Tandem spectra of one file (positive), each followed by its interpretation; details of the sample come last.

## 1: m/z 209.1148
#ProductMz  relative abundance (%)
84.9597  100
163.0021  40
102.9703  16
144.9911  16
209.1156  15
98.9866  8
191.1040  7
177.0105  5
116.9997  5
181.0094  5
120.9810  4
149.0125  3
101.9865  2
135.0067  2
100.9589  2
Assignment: Tentative composition C10H18NaO3+. The call may need more than this one scan. Some main peaks are unassigned, so the spectrum may be mixed. Eluted at 8.9 min.

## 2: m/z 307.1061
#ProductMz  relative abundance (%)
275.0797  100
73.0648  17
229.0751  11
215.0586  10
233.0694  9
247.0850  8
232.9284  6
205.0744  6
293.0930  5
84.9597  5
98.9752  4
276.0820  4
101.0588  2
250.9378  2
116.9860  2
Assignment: Losses from the precursor: CH4O to 275.0797. Eluted at 9.0 min.

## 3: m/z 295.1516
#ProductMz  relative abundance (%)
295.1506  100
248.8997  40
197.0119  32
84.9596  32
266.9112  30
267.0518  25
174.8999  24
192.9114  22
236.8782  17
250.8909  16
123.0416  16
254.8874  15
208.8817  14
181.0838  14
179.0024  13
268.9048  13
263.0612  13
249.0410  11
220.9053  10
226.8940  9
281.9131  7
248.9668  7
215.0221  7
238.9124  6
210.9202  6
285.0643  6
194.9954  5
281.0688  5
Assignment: Reads as inorganic or metal-containing ion. A better scan would help confirm this. Eluted at 8.9 min.

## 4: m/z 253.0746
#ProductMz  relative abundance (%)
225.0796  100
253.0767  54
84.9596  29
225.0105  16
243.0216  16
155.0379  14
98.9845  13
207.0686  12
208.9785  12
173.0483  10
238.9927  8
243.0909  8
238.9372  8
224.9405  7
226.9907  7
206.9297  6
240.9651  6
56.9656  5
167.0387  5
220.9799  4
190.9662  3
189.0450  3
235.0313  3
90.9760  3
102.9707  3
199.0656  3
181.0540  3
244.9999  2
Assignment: Likely calcium adduct ion: CaC8H20NO3Cl+. Eluted at 8.9 min.

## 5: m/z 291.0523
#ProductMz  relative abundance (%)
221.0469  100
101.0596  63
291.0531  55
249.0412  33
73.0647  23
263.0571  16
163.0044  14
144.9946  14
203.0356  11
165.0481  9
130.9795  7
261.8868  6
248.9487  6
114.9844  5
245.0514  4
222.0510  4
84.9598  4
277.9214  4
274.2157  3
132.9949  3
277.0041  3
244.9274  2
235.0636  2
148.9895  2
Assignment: Losses from the precursor: CO to 263.0571, C2H2O to 249.0412, C6H10O4 to 144.9946. Candidate ion formulas, none certain: C5H16N4O6PS+ (74% of fragment height). Eluted at 8.9 min.

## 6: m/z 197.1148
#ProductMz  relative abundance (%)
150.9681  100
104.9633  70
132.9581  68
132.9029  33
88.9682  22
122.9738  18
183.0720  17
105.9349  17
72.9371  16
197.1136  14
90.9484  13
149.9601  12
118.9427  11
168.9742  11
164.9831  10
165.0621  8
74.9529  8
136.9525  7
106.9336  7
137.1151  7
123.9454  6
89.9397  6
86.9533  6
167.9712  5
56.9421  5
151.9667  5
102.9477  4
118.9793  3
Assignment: Reads as inorganic or metal-containing ion. Eluted at 8.9 min.

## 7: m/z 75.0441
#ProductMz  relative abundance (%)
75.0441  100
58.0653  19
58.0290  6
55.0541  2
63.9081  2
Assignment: Likely formula C3H6O2 ([M+H]+, ion C3H7O2+). Eluted at 9.0 min.

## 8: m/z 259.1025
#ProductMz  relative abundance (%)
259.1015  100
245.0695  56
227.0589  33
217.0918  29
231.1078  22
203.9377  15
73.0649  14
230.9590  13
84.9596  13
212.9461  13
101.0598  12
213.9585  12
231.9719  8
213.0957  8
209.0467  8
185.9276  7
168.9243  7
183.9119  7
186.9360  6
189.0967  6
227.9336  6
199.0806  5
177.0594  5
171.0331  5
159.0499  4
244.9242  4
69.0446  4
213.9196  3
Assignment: Losses from the precursor: CO to 231.1078, C2H2O to 217.0918. Eluted at 9.0 min.

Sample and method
Source: Mus musculus
Mass spectrometer: Q Exactive HF
Material: pancreatic islets
Dataset: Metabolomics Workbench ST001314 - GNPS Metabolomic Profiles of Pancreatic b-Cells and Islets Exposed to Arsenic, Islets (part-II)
